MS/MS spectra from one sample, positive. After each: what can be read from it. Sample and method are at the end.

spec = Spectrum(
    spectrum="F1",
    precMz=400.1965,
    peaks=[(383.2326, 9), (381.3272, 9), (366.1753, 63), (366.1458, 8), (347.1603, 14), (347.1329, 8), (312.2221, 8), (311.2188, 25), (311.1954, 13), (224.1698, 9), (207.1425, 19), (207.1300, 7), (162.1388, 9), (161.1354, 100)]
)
Ion formula probably C19H30NO8+. Some main peaks are unassigned, so the spectrum may be mixed. Collision energy 35.

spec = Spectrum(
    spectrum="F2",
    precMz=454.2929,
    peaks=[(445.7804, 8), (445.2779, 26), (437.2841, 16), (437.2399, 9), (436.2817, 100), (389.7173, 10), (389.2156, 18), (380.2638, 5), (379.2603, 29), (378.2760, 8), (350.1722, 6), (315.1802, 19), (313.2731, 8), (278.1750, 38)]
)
Fragments: 436.2817 C21H43NO6P+, 379.2603 C19H40O5P+. Ion formula probably C21H45NO7P+. Confidence 0.54. Collision energy 35.

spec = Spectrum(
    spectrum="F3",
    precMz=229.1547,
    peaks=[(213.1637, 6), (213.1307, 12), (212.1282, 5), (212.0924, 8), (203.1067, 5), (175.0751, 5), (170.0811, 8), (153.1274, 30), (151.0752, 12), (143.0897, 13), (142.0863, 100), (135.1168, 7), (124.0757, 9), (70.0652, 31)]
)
Likely formula C11H20N2O3 ([M+H]+, ion C11H21N2O3+). Confidence 0.74. Collision energy 35.

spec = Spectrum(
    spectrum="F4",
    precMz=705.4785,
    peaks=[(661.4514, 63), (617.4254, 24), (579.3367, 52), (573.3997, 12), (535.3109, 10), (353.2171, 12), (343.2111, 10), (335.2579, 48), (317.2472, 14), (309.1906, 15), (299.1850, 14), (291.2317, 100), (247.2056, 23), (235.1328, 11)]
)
Likely formula C37H68O12 ([M+H]+, ion C37H69O12+). Confidence 0.72. Collision energy 35.

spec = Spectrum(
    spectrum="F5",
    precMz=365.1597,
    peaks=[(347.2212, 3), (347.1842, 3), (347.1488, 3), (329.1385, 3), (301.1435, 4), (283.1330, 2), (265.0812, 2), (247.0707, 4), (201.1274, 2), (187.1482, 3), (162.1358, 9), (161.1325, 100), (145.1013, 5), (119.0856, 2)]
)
Likely formula C19H24O7 ([M+H]+, ion C19H25O7+). Confidence 0.73. Collision energy 35.
Chance of each structure: 25% CC(C)Cc1ccc(C(C)C(=O)OCC(O)C2OC(=O)C(O)=C2O)cc1 as [M+H]+; 18% CC(C)Cc1ccc(C(C)C(=O)OC2OC(C(=O)O)C(O)C(O)C2O)cc1 as [M+H-H2O]+; 7% CC(C)Cc1ccc(C(C)C(=O)OC2C(=O)C(=O)OC2C(O)CO)cc1 as [M+H]+; 50% something else

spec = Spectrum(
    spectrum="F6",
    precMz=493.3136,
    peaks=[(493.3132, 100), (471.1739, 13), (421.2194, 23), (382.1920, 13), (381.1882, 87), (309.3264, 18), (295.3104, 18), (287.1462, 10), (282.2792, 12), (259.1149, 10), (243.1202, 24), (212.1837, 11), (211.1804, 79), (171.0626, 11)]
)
Ion formula probably C26H46NaO7+. This spectrum alone may not be enough to confirm it. Confidence 0.58. Collision energy 35.

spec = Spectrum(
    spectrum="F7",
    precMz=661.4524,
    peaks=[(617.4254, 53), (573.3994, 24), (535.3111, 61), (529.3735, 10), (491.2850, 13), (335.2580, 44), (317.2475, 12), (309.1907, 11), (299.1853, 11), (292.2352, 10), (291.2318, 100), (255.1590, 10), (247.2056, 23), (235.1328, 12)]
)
Likely formula C35H64O11 ([M+H]+, ion C35H65O11+). Confidence 0.82. Collision energy 35.

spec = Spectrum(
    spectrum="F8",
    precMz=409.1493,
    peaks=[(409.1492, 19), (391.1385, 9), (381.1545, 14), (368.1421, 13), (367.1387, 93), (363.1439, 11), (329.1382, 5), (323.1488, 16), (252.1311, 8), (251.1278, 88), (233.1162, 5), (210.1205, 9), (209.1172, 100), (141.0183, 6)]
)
Ion formula probably C20H25O9+. This spectrum alone may not be enough to confirm it. Confidence 0.53. Collision energy 35.

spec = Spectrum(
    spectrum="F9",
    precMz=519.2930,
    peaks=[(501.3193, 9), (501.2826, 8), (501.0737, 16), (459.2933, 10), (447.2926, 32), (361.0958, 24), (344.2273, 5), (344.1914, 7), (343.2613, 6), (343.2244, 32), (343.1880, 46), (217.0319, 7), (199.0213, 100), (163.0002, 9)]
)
Ion formula probably C27H44NaO8+. Confidence 0.54. Collision energy 35.

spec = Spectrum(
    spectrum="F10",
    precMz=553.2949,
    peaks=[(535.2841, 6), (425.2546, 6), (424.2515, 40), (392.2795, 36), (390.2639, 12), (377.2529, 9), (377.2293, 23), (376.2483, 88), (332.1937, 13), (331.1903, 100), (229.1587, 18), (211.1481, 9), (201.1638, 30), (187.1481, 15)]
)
Ion formula probably C28H45N2O7S+. Confidence 0.58. Collision energy 35.

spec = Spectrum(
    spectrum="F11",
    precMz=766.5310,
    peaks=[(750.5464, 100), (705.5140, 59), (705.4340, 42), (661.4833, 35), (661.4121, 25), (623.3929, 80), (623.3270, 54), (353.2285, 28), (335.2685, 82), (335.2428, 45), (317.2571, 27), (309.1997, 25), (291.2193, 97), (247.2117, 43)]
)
Ion formula probably C39H76NO13+. Another ion of the same compound would help confirm this. Confidence 0.71. Collision energy 35.

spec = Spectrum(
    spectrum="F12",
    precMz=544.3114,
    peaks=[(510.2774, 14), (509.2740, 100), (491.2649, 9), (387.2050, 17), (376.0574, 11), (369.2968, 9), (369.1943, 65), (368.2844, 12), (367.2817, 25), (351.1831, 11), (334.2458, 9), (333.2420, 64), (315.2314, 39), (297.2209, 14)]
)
Likely formula C27H42O10 ([M+NH4]+, ion C27H46NO10+). Confidence 0.78. Collision energy 35.
Chance of each structure for C27H42O10 [M+NH4]+: 27% CC12CC(=O)C3C(CCC4CC(OC5OC(C(=O)O)C(O)C(O)C5O)CCC43C)C1CCC2C(O)CO; 7% CC12CCC(OC3OC(C(=O)O)C(O)C(O)C3O)CC1CCC1C2CCC2(C)C1CCC2(O)C(=O)CO; 6% CC12CCC(O)CC1CCC1C2CCC2(C)C1CCC2(O)C(=O)COC1OC(C(=O)O)C(O)C(O)C1O; 60% something else

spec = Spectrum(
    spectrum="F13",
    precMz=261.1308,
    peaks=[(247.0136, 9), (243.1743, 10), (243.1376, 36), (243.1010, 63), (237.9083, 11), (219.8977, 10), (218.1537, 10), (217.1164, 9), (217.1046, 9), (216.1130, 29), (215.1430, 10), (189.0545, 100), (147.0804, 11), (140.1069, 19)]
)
Reads as calcium adduct ion (CaC13H21N2O+). Confidence 0.55. Collision energy 35.

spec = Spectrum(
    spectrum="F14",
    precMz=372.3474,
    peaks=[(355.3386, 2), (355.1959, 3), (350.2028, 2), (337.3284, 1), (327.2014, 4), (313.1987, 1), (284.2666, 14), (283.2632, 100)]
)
Ion formula probably C22H46NO3+. Confidence 0.81. Collision energy 35.

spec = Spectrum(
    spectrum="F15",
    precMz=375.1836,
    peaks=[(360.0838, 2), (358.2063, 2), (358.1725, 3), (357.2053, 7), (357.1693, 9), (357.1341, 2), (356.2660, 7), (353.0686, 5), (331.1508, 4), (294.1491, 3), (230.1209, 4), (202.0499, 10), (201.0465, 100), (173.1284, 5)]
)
Likely Hydroxyzine, OCCOCCN1CCN(C(c2ccccc2)c2ccc(Cl)cc2)CC1 (C21H27ClN2O2, [M+H]+). Class: Benzene and substituted derivatives. Confidence 0.85. Collision energy 35.
Chance of each structure for C21H27ClN2O2 [M+H]+: 85% Hydroxyzine, OCCOCCN1CCN(C(c2ccccc2)c2ccc(Cl)cc2)CC1; 15% something else

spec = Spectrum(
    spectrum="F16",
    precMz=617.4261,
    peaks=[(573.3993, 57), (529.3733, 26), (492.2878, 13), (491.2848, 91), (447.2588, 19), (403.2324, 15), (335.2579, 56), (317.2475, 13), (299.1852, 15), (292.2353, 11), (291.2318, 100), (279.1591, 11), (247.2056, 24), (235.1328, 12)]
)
Fragment formulas: 573.3993 C31H57O9+, 529.3733 C29H53O8+, 491.2848 C24H43O10+, 335.2579 C21H35O3+, 291.2318 C19H31O2+, 247.2056 C17H27O+. Likely formula C33H60O10 ([M+H]+, ion C33H61O10+). Confidence 0.78. Collision energy 35.

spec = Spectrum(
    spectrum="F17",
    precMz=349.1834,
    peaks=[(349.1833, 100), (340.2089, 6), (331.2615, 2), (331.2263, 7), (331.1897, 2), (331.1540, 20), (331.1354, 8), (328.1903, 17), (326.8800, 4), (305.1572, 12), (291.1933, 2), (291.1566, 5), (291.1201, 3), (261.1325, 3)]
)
Ion formula probably C14H30NaO8+. Collision energy 35.

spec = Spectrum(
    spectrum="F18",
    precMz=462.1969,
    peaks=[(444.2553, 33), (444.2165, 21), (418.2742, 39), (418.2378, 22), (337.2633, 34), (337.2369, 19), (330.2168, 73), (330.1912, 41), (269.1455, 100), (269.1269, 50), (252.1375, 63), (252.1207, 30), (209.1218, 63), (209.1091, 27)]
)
Ion formula probably C20H32NO11+. A better scan would help confirm this. Confidence 0.86. Collision energy 35.

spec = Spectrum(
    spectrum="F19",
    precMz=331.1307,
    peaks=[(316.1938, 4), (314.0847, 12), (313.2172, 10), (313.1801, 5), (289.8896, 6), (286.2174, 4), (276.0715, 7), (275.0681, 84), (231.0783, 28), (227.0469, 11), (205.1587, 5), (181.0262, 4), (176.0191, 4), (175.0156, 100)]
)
Fragment formulas: 275.0681 C11H16O6P+, 231.0783 C10H16O4P+, 227.0469 C10H12O4P+, 205.1587 C14H21O+, 181.0262 C5H10O5P+, 175.0156 C6H8O4P+. Ion formula probably C15H24O6P+. Confidence 0.50. Collision energy 35.
Chance of each structure for C15H23O6P [M+H]+: 15% CCCCOP(=O)(OCC1(CO)COC1)Oc1ccccc1 (in silico); 85% something else

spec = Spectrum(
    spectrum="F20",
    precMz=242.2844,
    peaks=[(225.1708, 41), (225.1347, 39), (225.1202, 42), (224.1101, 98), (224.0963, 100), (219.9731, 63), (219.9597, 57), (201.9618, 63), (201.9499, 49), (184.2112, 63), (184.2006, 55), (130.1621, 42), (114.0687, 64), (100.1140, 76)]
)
Ion formula probably C16H36N+. Some main peaks are unassigned, so the spectrum may be mixed. Collision energy 35.

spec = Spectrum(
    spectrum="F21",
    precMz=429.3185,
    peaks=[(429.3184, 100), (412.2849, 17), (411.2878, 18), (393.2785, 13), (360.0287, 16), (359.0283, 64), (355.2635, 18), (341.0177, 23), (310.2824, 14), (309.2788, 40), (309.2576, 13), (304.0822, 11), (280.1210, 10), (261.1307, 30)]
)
Likely siloxane background ion. Confidence 0.95. Collision energy 35.

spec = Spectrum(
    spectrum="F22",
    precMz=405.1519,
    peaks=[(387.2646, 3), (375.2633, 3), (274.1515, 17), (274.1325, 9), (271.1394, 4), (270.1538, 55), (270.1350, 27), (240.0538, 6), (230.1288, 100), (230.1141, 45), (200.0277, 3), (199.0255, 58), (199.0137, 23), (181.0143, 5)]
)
[M+Na]+ of C19H26O8; a weak lead is CC(C)Cc1ccc(C(C)C(=O)OC2OC(C(=O)O)C(O)C(O)C2O)cc1 or something close to it. Another ion of the same compound would help confirm this. Confidence 0.66. Collision energy 35.

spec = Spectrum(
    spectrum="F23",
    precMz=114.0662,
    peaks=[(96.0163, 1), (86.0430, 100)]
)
Ion formula probably C4H8N3O+. Some main peaks are unassigned, so the spectrum may be mixed. Collision energy 35.

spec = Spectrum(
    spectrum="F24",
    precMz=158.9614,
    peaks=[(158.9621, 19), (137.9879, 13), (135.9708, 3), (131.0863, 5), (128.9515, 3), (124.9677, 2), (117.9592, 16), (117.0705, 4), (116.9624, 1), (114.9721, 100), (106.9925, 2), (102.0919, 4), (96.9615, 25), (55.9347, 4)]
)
Likely inorganic or metal-containing ion. Confidence 0.80. Collision energy 35.

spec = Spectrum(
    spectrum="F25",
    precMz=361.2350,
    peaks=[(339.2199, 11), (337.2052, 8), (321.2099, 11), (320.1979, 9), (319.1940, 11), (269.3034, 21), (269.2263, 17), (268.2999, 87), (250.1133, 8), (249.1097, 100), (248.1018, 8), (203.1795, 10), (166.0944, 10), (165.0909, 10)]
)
Fragments: 249.1097 C12H18NaO4+, 165.0909 C10H13O2+. Ion formula probably C20H34NaO4+. Collision energy 35.

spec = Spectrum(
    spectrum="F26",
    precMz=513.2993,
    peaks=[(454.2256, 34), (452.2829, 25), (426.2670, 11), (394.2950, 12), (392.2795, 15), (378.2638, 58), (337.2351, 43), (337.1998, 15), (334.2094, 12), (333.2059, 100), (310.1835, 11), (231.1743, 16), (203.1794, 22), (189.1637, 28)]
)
Fragment formulas: 454.2256 C23H36NO6S+, 452.2829 C25H42NO4S+, 333.2059 C20H29O4+, 231.1743 C16H23O+, 203.1794 C15H23+, 189.1637 C14H21+. Ion formula probably C26H45N2O6S+. Confidence 0.63. Collision energy 35.

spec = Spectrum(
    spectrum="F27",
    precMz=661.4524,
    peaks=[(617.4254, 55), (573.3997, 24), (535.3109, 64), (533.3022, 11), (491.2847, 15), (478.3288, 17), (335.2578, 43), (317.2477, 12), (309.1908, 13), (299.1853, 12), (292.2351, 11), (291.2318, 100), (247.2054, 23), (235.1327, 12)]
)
Assigned ions: 617.4254 C33H61O10+, 573.3997 C31H57O9+, 535.3109 C26H47O11+, 335.2578 C21H35O3+, 291.2318 C19H31O2+, 247.2054 C17H27O+. Likely formula C35H64O11 ([M+H]+, ion C35H65O11+). Confidence 0.82. Collision energy 35.

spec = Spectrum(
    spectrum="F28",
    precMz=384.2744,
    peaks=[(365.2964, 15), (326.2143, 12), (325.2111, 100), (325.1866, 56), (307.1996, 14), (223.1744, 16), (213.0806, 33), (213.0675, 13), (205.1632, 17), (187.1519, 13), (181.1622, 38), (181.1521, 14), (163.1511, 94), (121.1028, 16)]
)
Ion formula probably C21H38NO5+. Some main peaks are unassigned, so the spectrum may be mixed. Collision energy 35.

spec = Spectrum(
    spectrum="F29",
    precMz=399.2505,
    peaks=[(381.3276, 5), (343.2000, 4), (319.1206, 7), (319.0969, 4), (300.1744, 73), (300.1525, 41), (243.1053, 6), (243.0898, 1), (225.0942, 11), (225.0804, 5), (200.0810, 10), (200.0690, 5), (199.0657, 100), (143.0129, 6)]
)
Ion formula C18H40O7P+; adduct and structure open. A better scan would help confirm this. Some main peaks are unassigned, so the spectrum may be mixed. Collision energy 35.
